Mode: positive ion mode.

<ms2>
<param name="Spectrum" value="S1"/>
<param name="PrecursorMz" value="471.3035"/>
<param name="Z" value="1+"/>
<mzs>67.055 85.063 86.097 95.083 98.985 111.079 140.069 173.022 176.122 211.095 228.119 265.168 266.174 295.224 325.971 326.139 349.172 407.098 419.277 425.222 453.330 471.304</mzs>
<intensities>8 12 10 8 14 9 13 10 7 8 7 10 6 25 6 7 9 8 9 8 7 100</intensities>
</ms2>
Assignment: Low-mass fragments fit 86.097 C5H12N+, 67.055 C5H7+.

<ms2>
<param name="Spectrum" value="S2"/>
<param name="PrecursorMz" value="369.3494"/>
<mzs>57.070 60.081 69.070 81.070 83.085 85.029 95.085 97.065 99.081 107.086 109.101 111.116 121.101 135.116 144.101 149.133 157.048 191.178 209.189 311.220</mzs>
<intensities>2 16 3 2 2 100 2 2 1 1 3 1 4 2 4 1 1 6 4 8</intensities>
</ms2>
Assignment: Low-mass fragments fit 85.029 C4H5O2+, 60.081 C3H10N+. Candidate ion formulas, none certain: C22H45N2O2+ (91% of fragment height).

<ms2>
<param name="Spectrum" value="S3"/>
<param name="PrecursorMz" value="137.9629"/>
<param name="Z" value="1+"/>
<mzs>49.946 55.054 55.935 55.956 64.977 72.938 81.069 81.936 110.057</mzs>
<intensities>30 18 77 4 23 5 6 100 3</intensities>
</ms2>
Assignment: Reads as inorganic or metal-containing ion.

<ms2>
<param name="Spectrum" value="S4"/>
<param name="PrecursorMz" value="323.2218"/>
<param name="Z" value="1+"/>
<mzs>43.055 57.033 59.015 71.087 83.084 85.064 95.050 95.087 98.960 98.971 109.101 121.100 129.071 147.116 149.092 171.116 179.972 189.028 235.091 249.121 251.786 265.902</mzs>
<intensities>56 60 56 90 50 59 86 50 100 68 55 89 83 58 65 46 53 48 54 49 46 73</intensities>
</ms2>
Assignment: Fragments: 129.071 C10H9+, 121.100 C9H13+, 95.050 C6H7O+, 71.087 C5H11+. Best ion formula, uncertain: C19H31O4+.

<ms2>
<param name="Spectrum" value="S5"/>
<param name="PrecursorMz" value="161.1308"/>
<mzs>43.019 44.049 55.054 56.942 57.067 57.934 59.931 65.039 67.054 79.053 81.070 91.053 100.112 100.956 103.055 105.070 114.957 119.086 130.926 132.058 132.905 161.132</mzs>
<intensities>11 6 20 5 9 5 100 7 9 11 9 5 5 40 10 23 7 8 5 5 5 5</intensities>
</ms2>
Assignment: Low-mass fragments fit 105.070 C8H9+, 81.070 C6H9+, 67.054 C5H7+, 55.054 C4H7+, 43.019 C2H3O+.

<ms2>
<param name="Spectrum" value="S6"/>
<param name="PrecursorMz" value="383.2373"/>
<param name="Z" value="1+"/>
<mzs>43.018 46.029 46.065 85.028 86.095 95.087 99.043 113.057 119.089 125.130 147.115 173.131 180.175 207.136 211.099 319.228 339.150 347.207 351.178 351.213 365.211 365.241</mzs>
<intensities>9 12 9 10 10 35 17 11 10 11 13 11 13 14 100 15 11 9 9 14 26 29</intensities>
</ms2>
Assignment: Low-mass fragments fit 86.095 C5H12N+, 85.028 C4H5O2+, 46.065 C2H8N+, 43.018 C2H3O+.

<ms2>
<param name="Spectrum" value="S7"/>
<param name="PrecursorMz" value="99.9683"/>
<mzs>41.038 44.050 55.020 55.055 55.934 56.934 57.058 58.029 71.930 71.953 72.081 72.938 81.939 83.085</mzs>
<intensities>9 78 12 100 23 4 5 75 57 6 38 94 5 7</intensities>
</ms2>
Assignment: Unassigned.

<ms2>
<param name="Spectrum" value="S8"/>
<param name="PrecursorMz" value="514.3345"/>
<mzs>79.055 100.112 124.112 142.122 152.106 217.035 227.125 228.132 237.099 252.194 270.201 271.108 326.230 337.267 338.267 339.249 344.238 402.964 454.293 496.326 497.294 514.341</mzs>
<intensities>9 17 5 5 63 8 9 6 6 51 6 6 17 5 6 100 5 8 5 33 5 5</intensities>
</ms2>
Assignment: Candidate ion formulas, none certain: C25H49NNaO8+ (90% of fragment height). If right, neutral C25H49NO8, [M+Na]+. Assuming C25H49NNaO8+: main product ions: 496.326 C25H47NNaO7+, 339.249 C18H36NaO4+, 152.106 C9H14NO+.

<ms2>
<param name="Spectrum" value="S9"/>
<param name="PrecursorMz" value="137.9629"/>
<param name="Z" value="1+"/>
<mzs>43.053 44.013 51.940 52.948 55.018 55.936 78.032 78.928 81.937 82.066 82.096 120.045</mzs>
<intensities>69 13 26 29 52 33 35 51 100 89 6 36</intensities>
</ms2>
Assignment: Unknown.

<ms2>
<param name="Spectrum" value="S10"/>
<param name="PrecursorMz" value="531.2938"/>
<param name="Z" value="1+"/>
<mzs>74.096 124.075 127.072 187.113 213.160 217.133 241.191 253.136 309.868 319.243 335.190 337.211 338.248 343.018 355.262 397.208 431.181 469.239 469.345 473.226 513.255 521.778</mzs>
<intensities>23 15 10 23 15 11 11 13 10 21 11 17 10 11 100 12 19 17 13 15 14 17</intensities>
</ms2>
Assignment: Mass differences fit C6H8O6 to 355.262. Low-mass fragments fit 74.096 C4H12N+.

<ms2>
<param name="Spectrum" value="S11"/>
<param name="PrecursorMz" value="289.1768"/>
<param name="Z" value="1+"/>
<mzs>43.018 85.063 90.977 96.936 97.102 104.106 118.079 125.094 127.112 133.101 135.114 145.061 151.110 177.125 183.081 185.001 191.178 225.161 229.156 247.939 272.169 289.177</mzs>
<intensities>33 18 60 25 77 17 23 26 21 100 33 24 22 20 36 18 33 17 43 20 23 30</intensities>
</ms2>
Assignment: Mass differences fit C2H4O2 to 229.156, CH2O2 + H2O to 225.161. Low-mass fragments fit 133.101 C10H13+, 127.112 C8H15O+, 104.106 C5H14NO+, 97.102 C7H13+, 43.018 C2H3O+.

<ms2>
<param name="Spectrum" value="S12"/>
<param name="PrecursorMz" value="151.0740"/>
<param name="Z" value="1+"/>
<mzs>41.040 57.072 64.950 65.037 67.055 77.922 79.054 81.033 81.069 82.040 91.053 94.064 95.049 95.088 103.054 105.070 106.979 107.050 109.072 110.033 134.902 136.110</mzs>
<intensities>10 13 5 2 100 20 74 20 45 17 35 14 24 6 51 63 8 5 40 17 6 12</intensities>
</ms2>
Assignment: Mass differences fit C2H4O2 to 91.053. Low-mass fragments fit 107.050 C7H7O+, 105.070 C8H9+, 103.054 C8H7+, 79.054 C6H7+, 67.055 C5H7+.

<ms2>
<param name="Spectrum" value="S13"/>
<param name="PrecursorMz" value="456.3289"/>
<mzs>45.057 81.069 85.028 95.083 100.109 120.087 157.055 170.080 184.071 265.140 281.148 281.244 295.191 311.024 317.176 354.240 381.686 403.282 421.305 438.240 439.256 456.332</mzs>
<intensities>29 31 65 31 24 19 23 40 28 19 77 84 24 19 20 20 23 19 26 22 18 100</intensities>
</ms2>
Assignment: Low-mass fragments fit 85.028 C4H5O2+, 81.069 C6H9+.

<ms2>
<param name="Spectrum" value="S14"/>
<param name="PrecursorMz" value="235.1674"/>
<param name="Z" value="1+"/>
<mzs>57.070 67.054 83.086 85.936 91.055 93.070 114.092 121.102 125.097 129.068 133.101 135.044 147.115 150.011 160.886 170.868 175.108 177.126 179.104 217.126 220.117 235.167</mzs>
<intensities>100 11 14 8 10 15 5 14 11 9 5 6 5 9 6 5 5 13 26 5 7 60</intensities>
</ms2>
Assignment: Mass differences fit C4H8 to 179.104. Fragments: 179.104 C9H16NaO2+, 121.102 C9H13+, 93.070 C7H9+, 57.070 C4H9+. Best ion formula, uncertain: C13H24NaO2+.

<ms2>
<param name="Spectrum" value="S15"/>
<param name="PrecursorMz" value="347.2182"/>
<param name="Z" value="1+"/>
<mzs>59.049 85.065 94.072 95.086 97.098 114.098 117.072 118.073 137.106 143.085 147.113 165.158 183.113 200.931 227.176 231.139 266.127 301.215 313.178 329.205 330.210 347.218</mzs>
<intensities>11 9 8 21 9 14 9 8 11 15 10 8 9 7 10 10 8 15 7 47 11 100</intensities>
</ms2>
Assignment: Low-mass fragments fit 143.085 C11H11+, 95.086 C7H11+, 59.049 C3H7O+.

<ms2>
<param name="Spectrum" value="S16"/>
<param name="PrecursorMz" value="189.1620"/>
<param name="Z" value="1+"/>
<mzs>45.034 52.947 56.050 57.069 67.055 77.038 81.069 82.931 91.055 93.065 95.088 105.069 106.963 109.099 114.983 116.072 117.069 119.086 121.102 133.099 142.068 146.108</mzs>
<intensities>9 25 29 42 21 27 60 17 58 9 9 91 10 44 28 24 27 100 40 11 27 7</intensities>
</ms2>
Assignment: Mass differences fit C4H8 to 133.099. Low-mass fragments fit 81.069 C6H9+, 77.038 C6H5+, 67.055 C5H7+, 57.069 C4H9+.

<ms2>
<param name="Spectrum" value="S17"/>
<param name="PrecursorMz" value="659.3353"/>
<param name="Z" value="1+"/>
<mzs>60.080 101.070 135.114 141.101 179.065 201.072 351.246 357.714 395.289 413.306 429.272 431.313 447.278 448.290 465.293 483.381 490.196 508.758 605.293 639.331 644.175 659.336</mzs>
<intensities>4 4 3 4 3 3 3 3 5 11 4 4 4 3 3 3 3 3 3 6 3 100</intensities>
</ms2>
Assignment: Mass differences fit HF to 639.331. Low-mass fragments fit 101.070 C4H9N2O+, 60.080 C3H10N+.

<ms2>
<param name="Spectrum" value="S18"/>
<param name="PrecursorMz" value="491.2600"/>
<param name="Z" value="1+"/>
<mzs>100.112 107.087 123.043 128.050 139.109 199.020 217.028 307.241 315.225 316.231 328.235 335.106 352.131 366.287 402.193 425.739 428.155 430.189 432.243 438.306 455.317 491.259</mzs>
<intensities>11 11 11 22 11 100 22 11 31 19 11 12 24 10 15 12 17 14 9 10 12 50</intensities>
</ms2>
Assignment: Mass differences fit C6H8O6 to 315.225. Low-mass fragments fit 128.050 C9H6N+, 107.087 C8H11+, 100.112 C6H14N+.

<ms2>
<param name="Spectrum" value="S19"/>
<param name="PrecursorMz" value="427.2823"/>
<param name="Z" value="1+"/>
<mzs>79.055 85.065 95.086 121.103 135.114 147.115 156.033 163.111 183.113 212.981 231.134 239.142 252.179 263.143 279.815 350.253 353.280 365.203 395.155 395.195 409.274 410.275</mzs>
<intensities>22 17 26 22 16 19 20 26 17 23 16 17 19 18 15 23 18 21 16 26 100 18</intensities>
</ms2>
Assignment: Mass differences fit C2H2O3 to 353.280. Low-mass fragments fit 95.086 C7H11+, 85.065 C5H9O+, 79.055 C6H7+.

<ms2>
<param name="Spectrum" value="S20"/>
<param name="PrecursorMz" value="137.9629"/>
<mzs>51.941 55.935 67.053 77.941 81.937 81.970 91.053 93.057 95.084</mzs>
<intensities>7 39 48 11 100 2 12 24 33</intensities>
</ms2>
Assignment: Reads as inorganic or metal-containing ion.

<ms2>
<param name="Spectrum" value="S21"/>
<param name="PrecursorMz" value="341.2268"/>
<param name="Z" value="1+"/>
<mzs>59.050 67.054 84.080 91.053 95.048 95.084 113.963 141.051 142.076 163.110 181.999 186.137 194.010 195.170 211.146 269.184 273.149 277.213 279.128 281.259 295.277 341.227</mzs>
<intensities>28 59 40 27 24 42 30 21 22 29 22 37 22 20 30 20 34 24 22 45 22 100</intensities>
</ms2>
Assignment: Mass differences fit C6H10O4 to 195.170. Low-mass fragments fit 84.080 C5H10N+, 67.054 C5H7+, 59.050 C3H7O+.

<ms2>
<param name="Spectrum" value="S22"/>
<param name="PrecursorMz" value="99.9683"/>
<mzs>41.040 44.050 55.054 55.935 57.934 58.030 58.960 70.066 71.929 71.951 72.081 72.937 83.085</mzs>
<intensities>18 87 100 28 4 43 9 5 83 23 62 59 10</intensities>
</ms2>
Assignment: Unknown.

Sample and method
Source: Homo sapiens
Mass spectrometer: 6545 Q-TOF LC/MS
Dataset: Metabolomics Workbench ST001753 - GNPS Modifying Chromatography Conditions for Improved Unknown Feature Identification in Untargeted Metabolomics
Keywords: GNPS
